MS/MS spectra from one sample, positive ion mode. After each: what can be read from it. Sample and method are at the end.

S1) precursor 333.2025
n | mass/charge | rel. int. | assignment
1 | 91.055 | 0.03 | 
2 | 93.070 | 0.03 | 
3 | 95.049 | 0.03 | 
4 | 95.084 | 0.03 | 
5 | 105.033 | 0.26 | 
6 | 105.069 | 0.04 | 
7 | 107.050 | 0.04 | 
8 | 107.083 | 0.03 | 
9 | 109.101 | 0.03 | 
10 | 121.064 | 0.02 | 
11 | 125.095 | 0.02 | 
12 | 145.100 | 0.05 | 
13 | 149.059 | 1.00 | 
14 | 150.062 | 0.07 | 
15 | 151.111 | 0.02 | 
16 | 225.108 | 0.06 | C10H18NaO4+
17 | 259.086 | 0.02 | 
18 | 333.203 | 0.06 | 
Assignment: Tentative composition C18H30NaO4+. Another ion of the same compound would help confirm this. Estimated probability 0.80. Retention 5.7 min.

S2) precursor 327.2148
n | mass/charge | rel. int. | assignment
1 | 81.034 | 0.47 | C5H5O+
2 | 81.069 | 0.31 | C6H9+
3 | 91.054 | 0.30 | C7H7+
4 | 93.070 | 0.50 | C7H9+
5 | 95.049 | 0.46 | C6H7O+
6 | 95.085 | 0.41 | C7H11+
7 | 105.068 | 0.37 | C8H9+
8 | 107.049 | 0.44 | C7H7O+
9 | 107.085 | 0.36 | C8H11+
10 | 119.085 | 0.38 | C9H11+
11 | 121.100 | 0.45 | C9H13+
12 | 133.101 | 0.41 | C10H13+
13 | 137.095 | 0.40 | C9H13O+
14 | 139.111 | 1.00 | C9H15O+
15 | 147.116 | 0.62 | C11H15+
16 | 149.095 | 0.45 | C10H13O+
17 | 161.132 | 0.32 | C12H17+
18 | 207.136 | 0.64 | C13H19O2+
Assignment: Tentative composition C18H31O5+. Estimated probability 0.53. Retention 5.7 min.

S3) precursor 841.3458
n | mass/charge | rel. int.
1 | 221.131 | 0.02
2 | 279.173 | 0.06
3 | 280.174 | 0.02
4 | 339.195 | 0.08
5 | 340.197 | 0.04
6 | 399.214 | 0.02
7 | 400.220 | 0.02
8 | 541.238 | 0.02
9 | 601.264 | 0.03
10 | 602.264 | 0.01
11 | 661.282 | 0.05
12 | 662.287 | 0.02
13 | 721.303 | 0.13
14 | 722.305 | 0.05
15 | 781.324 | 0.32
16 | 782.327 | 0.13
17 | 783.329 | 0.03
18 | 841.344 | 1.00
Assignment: Losses from the precursor: C2H4O2 to 781.324, C6H12O6 to 661.282. No formula scored well. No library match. Retention 5.7 min.

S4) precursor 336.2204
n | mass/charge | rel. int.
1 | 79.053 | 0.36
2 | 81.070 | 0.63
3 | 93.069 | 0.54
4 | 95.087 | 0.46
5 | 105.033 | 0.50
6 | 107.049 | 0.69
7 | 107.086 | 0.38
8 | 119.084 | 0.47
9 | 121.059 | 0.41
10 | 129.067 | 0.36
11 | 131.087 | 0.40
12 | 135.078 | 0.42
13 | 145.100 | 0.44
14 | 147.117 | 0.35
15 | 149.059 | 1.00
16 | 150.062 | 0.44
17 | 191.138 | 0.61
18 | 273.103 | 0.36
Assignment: Fragments with one fitting formula: 107.086 C8H11+, 95.087 C7H11+. No formula scored well. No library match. Retention 5.8 min.

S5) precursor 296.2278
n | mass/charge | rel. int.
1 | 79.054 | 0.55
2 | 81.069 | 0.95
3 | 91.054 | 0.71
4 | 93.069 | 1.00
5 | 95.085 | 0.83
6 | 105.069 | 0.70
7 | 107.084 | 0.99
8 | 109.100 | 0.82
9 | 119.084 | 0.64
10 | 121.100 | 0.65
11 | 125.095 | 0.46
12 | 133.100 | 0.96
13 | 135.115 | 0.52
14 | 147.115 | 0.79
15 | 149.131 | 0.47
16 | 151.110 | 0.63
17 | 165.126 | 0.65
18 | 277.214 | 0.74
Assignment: No formula scored well. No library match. Retention 5.9 min.

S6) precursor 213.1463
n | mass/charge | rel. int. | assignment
1 | 67.055 | 0.03 | 
2 | 77.038 | 0.08 | C6H5+
3 | 79.054 | 0.03 | 
4 | 81.069 | 0.06 | C6H9+
5 | 91.055 | 0.04 | C7H7+
6 | 93.070 | 0.05 | C7H9+
7 | 95.048 | 0.10 | C6H7O+
8 | 95.083 | 0.03 | 
9 | 105.033 | 1.00 | C7H5O+
10 | 106.038 | 0.09 | 
11 | 107.085 | 0.06 | C8H11+
12 | 131.083 | 0.04 | 
13 | 149.058 | 0.42 | 
14 | 150.061 | 0.06 | 
15 | 189.041 | 0.02 | 
Assignment: The ion is C12H21O3+. This scan alone may not settle the call. Estimated probability 0.96. Retention 5.9 min.

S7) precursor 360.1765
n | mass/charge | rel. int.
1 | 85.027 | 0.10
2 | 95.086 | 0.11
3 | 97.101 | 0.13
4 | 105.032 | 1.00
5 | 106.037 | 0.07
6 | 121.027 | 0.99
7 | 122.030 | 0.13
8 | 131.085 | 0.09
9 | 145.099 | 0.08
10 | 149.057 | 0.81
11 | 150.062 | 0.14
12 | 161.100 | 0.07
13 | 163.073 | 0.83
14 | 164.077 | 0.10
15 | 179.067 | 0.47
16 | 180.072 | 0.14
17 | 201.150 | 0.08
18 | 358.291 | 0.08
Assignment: The ion is C20H26NO5+. This scan alone may not settle the call. Retention 6.0 min.

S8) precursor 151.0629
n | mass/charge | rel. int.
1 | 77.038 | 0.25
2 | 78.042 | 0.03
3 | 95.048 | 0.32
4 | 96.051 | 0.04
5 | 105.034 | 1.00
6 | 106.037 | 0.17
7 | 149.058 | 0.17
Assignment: Ion C6H7N4O+, likely [M+H]+ of C6H6N4O; structure open. This scan alone may not settle the call. Estimated probability 0.81. Retention 6.0 min.

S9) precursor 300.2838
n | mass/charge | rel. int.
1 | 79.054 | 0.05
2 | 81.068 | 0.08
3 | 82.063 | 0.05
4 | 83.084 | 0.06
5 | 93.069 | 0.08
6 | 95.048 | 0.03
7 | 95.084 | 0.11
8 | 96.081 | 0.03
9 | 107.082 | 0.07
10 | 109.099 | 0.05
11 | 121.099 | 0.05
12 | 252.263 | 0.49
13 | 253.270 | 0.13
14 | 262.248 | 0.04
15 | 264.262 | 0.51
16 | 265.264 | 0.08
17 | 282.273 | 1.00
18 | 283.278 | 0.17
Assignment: Losses from the precursor: H2O to 282.273, 2 H2O to 264.262. Fragments with one fitting formula: 83.084 C6H11+. No formula scored well. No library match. Retention 6.3 min.

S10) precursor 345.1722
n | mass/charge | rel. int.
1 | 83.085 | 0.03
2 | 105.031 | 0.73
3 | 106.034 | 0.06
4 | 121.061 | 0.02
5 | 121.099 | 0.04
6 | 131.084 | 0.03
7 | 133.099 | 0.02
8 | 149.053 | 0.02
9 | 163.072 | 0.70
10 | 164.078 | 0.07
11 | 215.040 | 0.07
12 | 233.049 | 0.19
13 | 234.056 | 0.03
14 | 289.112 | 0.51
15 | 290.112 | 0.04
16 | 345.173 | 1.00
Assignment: Tentative composition C20H25O5+. This spectrum alone may not be enough to confirm it. Much of the strong signal is not assigned to this ion. Retention 6.5 min.

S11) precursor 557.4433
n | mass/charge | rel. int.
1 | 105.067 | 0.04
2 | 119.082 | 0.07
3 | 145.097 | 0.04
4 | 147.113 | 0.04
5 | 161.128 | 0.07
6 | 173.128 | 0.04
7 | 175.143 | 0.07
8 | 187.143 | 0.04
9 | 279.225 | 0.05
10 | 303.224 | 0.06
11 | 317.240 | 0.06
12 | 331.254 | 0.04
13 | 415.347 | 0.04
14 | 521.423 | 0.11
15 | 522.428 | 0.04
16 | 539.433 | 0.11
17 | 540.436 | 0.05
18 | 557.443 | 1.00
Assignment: Losses from the precursor: H2O to 539.433, 2 H2O to 521.423. No formula scored well. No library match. Retention 6.6 min.

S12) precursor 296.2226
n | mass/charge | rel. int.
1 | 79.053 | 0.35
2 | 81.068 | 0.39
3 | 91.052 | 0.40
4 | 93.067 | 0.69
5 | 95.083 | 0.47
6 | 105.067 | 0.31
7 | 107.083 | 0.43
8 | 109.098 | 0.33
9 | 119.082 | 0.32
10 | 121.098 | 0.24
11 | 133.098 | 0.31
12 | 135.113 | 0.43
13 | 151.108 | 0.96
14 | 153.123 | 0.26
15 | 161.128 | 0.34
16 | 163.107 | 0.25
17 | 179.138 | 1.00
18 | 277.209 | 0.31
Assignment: The ion is C17H30NO3+. Much of the strong signal is not assigned to this ion. Retention 6.7 min.

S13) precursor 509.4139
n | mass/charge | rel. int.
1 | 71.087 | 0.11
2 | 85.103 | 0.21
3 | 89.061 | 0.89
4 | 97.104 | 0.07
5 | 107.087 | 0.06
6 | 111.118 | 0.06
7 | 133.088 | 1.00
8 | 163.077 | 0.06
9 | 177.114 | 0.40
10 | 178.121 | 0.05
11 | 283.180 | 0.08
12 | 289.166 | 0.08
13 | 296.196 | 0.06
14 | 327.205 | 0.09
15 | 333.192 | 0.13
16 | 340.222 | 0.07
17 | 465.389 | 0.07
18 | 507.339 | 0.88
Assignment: Fragments with one fitting formula: 111.118 C8H15+, 107.087 C8H11+, 89.061 C4H9O2+, 85.103 C6H13+, 71.087 C5H11+. Often a marker: 89.061 (polyethylene glycol unit); isomers are possible. No formula scored well. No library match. Retention 7.3 min.

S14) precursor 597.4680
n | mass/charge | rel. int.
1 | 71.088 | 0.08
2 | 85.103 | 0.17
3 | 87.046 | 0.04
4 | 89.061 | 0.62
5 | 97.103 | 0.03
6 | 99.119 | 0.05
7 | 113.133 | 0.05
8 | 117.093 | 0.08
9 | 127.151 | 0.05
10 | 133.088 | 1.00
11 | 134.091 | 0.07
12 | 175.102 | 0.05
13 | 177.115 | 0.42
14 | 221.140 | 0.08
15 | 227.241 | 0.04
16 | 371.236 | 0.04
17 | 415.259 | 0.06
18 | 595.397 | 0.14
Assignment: Fragments with one fitting formula: 89.061 C4H9O2+, 85.103 C6H13+. Often a marker: 89.061 (polyethylene glycol unit); isomers are possible. No formula scored well. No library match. Retention 7.3 min.

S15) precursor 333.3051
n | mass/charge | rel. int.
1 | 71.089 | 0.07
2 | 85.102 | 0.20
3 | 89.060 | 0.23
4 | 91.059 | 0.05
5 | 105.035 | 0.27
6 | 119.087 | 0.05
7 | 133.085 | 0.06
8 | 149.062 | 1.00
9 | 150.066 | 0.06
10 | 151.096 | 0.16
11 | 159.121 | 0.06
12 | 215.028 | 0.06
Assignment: Fragments with one fitting formula: 89.060 C4H9O2+, 85.102 C6H13+. Often a marker: 89.060 (polyethylene glycol unit); isomers are possible. No formula scored well. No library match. Retention 7.3 min.

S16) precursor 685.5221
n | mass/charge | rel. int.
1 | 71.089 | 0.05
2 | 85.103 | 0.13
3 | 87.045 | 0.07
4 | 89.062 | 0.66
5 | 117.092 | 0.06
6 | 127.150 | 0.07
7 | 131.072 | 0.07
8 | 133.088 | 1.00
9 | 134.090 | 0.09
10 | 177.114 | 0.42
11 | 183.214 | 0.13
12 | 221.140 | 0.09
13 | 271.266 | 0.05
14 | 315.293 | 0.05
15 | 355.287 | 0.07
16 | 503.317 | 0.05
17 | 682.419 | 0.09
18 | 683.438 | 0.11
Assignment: Fragments with one fitting formula: 87.045 C4H7O2+, 85.103 C6H13+. No formula scored well. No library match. Retention 7.3 min.

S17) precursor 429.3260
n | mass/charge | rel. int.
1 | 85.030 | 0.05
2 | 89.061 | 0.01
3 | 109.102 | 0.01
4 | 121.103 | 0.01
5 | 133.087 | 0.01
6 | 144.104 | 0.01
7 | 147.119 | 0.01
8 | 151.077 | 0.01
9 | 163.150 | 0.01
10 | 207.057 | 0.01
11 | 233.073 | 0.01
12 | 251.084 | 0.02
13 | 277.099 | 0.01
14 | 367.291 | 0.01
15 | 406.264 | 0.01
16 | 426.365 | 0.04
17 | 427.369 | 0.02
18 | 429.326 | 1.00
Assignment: Fragments with one fitting formula: 144.104 C7H14NO2+, 121.103 C9H13+, 109.102 C8H13+, 89.061 C4H9O2+, 85.030 C4H5O2+. Often a marker: 89.061 (polyethylene glycol unit); isomers are possible. No formula scored well. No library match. Retention 7.4 min.

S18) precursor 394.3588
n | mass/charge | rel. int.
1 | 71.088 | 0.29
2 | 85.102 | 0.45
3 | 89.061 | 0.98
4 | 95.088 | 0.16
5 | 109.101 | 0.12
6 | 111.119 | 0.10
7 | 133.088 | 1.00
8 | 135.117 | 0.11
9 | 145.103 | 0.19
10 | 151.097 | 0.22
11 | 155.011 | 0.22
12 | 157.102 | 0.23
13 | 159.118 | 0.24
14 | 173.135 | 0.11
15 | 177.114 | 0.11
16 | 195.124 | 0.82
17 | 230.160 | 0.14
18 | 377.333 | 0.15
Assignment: Losses from the precursor: NH3 to 377.333. Fragments with one fitting formula: 135.117 C10H15+, 89.061 C4H9O2+, 85.102 C6H13+. Often a marker: 89.061 (polyethylene glycol unit); isomers are possible. No formula scored well. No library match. Retention 7.4 min.

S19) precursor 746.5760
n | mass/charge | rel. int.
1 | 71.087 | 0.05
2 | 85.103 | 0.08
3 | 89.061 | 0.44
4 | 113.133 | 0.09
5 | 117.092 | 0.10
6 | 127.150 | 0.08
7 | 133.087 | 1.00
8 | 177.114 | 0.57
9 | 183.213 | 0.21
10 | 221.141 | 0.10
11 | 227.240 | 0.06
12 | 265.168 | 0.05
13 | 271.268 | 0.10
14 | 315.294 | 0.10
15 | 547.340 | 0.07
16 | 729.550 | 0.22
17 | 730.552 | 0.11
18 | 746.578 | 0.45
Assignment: Losses from the precursor: NH3 to 729.550. Fragments with one fitting formula: 127.150 C9H19+, 113.133 C8H17+, 89.061 C4H9O2+, 85.103 C6H13+, 71.087 C5H11+. Often a marker: 89.061 (polyethylene glycol unit); isomers are possible. Formula candidates: C41H80NO10+, score 0.49. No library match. Retention 7.4 min.

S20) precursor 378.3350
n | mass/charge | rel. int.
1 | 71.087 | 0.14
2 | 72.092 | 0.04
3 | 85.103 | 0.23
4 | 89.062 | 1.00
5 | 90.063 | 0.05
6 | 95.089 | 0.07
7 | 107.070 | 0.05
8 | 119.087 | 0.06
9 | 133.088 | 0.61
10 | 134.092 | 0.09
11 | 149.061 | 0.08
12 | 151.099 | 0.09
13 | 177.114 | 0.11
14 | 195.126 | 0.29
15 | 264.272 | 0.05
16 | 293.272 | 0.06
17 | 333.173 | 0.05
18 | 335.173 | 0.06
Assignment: Fragments with one fitting formula: 89.062 C4H9O2+, 85.103 C6H13+, 71.087 C5H11+. Often a marker: 89.062 (polyethylene glycol unit); isomers are possible. No formula scored well. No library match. Retention 7.6 min.

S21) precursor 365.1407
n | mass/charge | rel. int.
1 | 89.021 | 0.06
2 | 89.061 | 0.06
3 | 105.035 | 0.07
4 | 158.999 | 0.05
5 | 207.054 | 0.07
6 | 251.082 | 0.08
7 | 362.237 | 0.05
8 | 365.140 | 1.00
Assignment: Tentative composition C20H22NaO5+. This scan alone may not settle the call. Retention 7.6 min.

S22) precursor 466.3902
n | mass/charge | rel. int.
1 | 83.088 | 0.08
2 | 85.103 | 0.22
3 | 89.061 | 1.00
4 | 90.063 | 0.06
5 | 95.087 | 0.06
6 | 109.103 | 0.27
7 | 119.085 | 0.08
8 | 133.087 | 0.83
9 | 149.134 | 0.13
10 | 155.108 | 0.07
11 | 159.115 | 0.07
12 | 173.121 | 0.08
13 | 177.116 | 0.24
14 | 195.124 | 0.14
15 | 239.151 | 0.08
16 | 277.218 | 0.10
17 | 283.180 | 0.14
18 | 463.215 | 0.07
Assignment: Fragments with one fitting formula: 155.108 C9H15O2+, 149.134 C11H17+, 109.103 C8H13+, 95.087 C7H11+, 89.061 C4H9O2+, 85.103 C6H13+. Often a marker: 89.061 (polyethylene glycol unit); isomers are possible. No formula scored well. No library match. Retention 7.6 min.

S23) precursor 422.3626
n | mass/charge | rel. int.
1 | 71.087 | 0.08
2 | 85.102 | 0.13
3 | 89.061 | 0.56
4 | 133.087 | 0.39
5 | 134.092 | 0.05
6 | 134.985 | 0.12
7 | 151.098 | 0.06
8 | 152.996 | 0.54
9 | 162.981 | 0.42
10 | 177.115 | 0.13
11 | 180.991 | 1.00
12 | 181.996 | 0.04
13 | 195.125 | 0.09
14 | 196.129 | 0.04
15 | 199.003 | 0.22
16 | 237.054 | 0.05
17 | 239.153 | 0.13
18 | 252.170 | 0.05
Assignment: Fragments with one fitting formula: 89.061 C4H9O2+, 85.102 C6H13+, 71.087 C5H11+. Often a marker: 89.061 (polyethylene glycol unit); isomers are possible. No formula scored well. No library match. Retention 7.6 min.

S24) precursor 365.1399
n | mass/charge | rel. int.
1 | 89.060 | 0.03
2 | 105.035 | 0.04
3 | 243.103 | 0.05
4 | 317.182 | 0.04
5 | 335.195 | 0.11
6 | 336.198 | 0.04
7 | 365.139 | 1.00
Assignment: Tentative composition C20H22NaO5+. This scan alone may not settle the call. Retention 7.7 min.

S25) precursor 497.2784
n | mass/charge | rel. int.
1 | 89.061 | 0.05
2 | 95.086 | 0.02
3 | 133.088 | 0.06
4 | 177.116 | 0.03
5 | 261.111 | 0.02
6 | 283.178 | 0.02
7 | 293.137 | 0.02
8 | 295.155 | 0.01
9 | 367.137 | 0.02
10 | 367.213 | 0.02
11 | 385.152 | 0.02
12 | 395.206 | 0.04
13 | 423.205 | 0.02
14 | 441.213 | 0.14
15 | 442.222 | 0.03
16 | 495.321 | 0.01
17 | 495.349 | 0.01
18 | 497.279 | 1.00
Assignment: Losses from the precursor: C4H8 to 441.213. Fragments with one fitting formula: 89.061 C4H9O2+. Often a marker: 89.061 (polyethylene glycol unit); isomers are possible. Formula candidates: C26H41O9+, score 0.11. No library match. Retention 7.7 min.

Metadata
Source: Homo sapiens
Instrument: maXis
Preparation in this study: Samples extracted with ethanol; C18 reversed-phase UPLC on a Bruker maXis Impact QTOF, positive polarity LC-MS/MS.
This injection: method: C18 RP-UPLC maXis Impact positive mode; clinical group: healthy late preterm infant; material: feces
